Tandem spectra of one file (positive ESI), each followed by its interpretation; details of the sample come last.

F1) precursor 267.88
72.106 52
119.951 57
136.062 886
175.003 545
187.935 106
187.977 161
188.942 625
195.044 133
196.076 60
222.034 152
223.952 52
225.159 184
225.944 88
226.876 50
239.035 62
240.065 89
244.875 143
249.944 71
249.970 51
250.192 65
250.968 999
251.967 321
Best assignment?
Likely inorganic or metal-containing ion. It comes off at 1462 s.

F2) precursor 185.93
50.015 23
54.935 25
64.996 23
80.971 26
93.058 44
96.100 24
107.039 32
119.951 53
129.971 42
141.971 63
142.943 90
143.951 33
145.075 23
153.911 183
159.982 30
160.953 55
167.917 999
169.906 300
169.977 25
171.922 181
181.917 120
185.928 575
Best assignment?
Likely inorganic or metal-containing ion. It comes off at 1479 s.

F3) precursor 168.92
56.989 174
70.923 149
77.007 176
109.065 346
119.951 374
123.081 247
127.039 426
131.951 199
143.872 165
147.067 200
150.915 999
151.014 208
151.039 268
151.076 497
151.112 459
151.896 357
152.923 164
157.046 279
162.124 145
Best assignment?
No confident match or formula. It comes off at 1433 s.

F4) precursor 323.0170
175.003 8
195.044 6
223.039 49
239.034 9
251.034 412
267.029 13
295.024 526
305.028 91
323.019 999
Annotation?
Not annotated. It comes off at 1494 s.

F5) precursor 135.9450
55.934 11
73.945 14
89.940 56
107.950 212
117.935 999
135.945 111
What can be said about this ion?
Likely inorganic or metal-containing ion. It comes off at 1456 s.

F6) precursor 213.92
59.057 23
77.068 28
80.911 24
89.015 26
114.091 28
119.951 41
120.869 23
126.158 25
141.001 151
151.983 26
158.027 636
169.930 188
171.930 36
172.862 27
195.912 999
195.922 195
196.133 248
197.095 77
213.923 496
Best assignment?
Likely inorganic or metal-containing ion. It comes off at 1476 s.

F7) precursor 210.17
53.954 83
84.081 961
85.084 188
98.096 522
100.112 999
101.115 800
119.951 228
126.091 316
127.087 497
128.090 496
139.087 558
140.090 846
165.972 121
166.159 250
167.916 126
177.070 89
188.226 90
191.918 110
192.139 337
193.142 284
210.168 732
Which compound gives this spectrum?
No confident match or formula. It comes off at 1472 s.

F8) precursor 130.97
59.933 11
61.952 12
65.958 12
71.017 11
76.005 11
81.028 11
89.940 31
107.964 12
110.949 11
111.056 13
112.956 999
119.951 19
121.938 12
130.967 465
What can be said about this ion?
Likely inorganic or metal-containing ion. It comes off at 1504 s.

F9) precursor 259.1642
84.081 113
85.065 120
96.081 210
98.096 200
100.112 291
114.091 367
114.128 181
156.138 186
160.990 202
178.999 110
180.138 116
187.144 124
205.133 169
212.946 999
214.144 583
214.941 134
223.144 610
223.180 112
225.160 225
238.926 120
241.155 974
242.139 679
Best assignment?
No confident match or formula. It comes off at 1465 s.

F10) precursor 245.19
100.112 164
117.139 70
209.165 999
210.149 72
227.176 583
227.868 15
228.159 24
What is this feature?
No annotation. It comes off at 1415 s.

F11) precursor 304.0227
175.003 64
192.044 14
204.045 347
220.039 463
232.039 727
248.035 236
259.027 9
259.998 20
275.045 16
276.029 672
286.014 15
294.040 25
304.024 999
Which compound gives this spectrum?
Likely metal adduct ion. It comes off at 1528 s.

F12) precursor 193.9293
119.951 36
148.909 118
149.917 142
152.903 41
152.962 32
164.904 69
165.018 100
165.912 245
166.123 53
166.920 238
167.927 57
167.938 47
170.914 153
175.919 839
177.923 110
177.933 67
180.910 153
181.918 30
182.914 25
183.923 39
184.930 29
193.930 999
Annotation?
Likely inorganic or metal-containing ion. It comes off at 1501 s.

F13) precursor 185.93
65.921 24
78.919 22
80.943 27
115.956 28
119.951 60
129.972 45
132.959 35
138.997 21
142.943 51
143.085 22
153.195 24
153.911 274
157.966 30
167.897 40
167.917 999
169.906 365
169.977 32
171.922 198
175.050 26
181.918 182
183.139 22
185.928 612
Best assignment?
Likely inorganic or metal-containing ion. It comes off at 1414 s.

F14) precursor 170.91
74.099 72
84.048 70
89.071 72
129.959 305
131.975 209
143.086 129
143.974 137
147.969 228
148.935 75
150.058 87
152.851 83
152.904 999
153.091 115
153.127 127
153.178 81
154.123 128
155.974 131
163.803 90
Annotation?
Unassigned. It comes off at 1447 s.

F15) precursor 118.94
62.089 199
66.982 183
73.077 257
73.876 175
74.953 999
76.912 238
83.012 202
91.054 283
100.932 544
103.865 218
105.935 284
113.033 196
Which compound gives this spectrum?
No confident match or formula. It comes off at 1488 s.

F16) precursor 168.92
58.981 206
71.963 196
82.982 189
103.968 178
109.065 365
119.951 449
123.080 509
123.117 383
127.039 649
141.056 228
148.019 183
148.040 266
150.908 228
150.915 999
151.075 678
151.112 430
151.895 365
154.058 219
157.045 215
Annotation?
Not annotated. It comes off at 1497 s.

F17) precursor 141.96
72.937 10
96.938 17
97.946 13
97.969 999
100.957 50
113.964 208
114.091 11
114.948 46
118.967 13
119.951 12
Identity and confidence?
Likely inorganic or metal-containing ion. It comes off at 1506 s.

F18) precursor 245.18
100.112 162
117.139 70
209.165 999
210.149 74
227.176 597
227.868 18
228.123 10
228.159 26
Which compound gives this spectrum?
No confident match or formula. It comes off at 1481 s.

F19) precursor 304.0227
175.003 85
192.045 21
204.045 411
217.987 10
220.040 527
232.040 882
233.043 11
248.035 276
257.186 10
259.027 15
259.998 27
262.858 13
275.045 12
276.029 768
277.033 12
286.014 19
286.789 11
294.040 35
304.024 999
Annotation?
Likely metal adduct ion. It comes off at 1467 s.

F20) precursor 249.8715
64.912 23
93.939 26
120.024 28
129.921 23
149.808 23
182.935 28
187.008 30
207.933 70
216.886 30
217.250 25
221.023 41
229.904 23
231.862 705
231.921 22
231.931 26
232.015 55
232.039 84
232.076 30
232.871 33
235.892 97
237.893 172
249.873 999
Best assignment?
Likely inorganic or metal-containing ion. It comes off at 1474 s.

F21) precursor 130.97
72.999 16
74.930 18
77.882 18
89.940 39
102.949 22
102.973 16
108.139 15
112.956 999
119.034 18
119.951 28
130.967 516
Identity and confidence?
Likely inorganic or metal-containing ion. It comes off at 1440 s.

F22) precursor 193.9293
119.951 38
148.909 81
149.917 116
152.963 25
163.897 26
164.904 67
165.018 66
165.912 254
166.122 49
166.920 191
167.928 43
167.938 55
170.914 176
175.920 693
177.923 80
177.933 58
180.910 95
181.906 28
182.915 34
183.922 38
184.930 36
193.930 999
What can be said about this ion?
Likely inorganic or metal-containing ion. It comes off at 1417 s.

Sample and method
Source given for the study: environmental samples
Mass spectrometer: LTQ Orbitrap Velos Pro
Material: stream water
Microcosm type: biotic
Health: hydraulic fracturing unimpacted
Time: day 0
Treatment: DBNPA biocide
Setting: East Elk stream
Data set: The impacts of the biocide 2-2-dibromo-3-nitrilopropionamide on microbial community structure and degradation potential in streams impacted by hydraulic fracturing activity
